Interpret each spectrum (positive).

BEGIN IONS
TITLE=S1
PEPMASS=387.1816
105.070 100 C8H9+
106.075 13
121.067 17
387.182 6 precursor
END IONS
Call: Ion C22H27O6+, likely [M+H]+ of C22H26O6; structure open. This scan alone may not settle the call. Retention time: 4.8 min.
Chance of each structure for C22H26O6 [M+H]+: Cc1ccc(C2OC3COC(c4ccc(C)cc4)OC3C(C(O)CO)O2)cc1: 42%; Cc1ccccc1C1OC2COC(c3ccccc3C)OC2C(C(O)CO)O1: 6%; Cc1ccc(C2OCC(C3OC(c4ccc(C)cc4)OC3C(O)CO)O2)cc1: 3%; Cc1ccc(C2OCC(C(O)C(O)C3COC(c4ccc(C)cc4)O3)O2)cc1: 3%; not listed: 46%

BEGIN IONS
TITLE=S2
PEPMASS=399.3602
127.116 7
279.157 5
296.249 8
296.295 100 C19H38NO+
297.297 16
302.155 4
399.355 17 precursor
END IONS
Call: [M+H]+ of C23H46N2O3; probably pendecamaine, CCCCCCCCCCCCCCCC(=O)NCCC[N+](C)(C)CC(=O)[O-] or a near isomer. This scan alone may not settle the call. Retention time: 5.8 min.
Chance of each structure for C23H46N2O3 [M+H]+: pendecamaine, CCCCCCCCCCCCCCCC(=O)NCCC[N+](C)(C)CC(=O)[O-]: 76%; not listed: 24%

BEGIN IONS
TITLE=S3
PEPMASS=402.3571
216.967 6
283.264 68 C18H35O2+
329.164 7
339.223 3
380.886 5
386.030 3
402.356 100 precursor
END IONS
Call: Ion formula probably C23H48NO4+. Retention time: 6.0 min.

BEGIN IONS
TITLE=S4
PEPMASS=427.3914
324.327 100 C21H42NO+
325.330 23
326.335 5
370.188 6
427.390 15 precursor
END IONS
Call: Tentatively carboxymethyl-dimethyl-[3-(octadecanoylamino)propyl]azanium, CCCCCCCCCCCCCCCCCC(=O)NCCC[N+](C)(C)CC(=O)[O-] or a related isomer (C25H50N2O3, [M+H]+). This scan alone may not settle the call. Retention time: 6.4 min.
Chance of each structure for C25H50N2O3 [M+H]+: carboxymethyl-dimethyl-[3-(octadecanoylamino)propyl]azanium, CCCCCCCCCCCCCCCCCC(=O)NCCC[N+](C)(C)CC(=O)[O-]: 54%; CC(C)CCCCCCCCCCCCCCC(=O)NCCC[N+](C)(C)CC(=O)[O-]: 4%; not listed: 42%

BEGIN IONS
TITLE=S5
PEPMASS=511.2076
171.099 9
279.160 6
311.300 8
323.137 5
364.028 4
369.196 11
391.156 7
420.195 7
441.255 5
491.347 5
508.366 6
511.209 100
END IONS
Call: Ion formula probably C30H32NaO6+. This ion alone may not settle the call. Retention time: 6.9 min.

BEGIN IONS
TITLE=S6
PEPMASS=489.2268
105.070 100 C8H9+
111.037 7
119.041 6
129.060 7
188.926 5
191.074 7
209.077 6
229.077 4
247.102 5
249.112 14 C14H17O4+
250.112 6
251.127 5 C14H19O4+
259.172 6
263.092 8 C14H15O5+
293.111 5
351.160 7 C22H23O4+
369.173 11
370.175 7
372.799 5
442.267 5
469.348 5
487.357 7
489.221 16 precursor
END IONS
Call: Ion formula probably C30H33O6+. This ion alone may not settle the call. Retention time: 6.9 min.

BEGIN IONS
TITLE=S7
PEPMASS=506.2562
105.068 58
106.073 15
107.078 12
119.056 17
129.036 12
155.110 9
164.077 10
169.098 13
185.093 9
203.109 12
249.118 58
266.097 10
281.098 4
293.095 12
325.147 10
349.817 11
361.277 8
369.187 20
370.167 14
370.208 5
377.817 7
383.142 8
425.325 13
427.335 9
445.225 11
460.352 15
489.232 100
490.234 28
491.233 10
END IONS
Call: Ion formula probably C30H36NO6+. This scan alone may not settle the call. Retention time: 6.9 min.

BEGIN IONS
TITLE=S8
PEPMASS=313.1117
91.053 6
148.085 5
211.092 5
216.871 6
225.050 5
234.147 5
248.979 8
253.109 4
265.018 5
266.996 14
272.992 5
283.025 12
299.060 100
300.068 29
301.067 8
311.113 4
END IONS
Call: Reads as siloxane background ion. Retention time: 7.1 min.

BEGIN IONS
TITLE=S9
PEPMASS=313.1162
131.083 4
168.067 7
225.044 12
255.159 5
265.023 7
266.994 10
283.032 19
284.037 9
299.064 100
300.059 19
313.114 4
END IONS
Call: Reads as siloxane background ion. This scan alone may not settle the call. Retention time: 7.1 min.

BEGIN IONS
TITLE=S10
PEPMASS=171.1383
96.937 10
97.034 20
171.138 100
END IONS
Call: Ion formula probably C10H19O2+. Possibly formed in the source. Retention time: 7.3 min.

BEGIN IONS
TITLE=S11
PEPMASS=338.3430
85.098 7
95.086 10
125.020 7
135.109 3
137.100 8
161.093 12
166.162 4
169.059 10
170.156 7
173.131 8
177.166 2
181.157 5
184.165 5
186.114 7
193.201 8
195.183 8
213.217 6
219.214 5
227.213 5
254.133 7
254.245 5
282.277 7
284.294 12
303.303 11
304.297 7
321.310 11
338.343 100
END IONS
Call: The ion is C22H44NO+. This scan alone may not settle the call. Retention time: 8.3 min.

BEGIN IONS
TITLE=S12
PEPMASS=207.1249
123.041 5
147.055 11 C8H7N2O+
165.112 62 C8H13N4+
166.094 18
189.102 7
207.125 100 precursor
END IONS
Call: Ion C10H15N4O+, likely [M+H]+ of C10H14N4O; structure open. This scan alone may not settle the call. Retention time: 8.7 min.

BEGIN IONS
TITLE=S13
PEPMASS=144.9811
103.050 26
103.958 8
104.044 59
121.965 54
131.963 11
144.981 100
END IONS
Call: Ion formula probably C2H7ClO3P+. This scan alone may not settle the call. Some main peaks are unassigned, so the spectrum may be mixed. Retention time: 9.1 min.

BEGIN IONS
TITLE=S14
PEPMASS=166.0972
107.057 2
120.080 5
124.086 25 C6H10N3+
125.089 3
148.085 4
151.008 2
166.097 100 precursor
END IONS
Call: Ion C8H12N3O+, likely [M+H]+ of C8H11N3O; structure open. This scan alone may not settle the call. Retention time: 9.1 min.

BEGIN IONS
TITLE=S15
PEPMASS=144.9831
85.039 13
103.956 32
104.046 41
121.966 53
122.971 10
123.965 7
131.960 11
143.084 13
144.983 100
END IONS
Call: The ion is C5H2N2NaS+. This scan alone may not settle the call. Some main peaks are unassigned, so the spectrum may be mixed. Retention time: 9.2 min.

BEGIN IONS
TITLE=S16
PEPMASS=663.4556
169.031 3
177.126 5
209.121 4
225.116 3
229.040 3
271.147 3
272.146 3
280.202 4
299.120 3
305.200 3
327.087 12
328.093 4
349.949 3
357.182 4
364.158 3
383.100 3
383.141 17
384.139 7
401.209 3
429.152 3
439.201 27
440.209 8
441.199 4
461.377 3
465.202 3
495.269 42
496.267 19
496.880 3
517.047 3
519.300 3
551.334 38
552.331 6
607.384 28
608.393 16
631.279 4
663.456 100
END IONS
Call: Likely Tris(2,4-di-tert-butylphenyl)phosphate, CC(C)(C)c1ccc(OP(=O)(Oc2ccc(C(C)(C)C)cc2C(C)(C)C)Oc2ccc(C(C)(C)C)cc2C(C)(C)C)c(C(C)(C)C)c1 (C42H63O4P, [M+H]+). Retention time: 9.8 min.

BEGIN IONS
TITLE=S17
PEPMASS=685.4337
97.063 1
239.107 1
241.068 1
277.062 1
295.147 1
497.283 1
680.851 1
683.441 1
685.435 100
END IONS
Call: The ion is C42H63NaO4P+. This ion alone may not settle the call. Retention time: 9.8 min.

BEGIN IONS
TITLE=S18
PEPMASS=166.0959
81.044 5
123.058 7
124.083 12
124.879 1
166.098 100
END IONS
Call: Ion formula probably C8H12N3O+. This scan alone may not settle the call. Retention time: 10.0 min.

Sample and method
Acquired on: maXis
Run type: blank
Dataset: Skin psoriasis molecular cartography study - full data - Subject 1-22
Tags: Skin, Psoriasis
Repository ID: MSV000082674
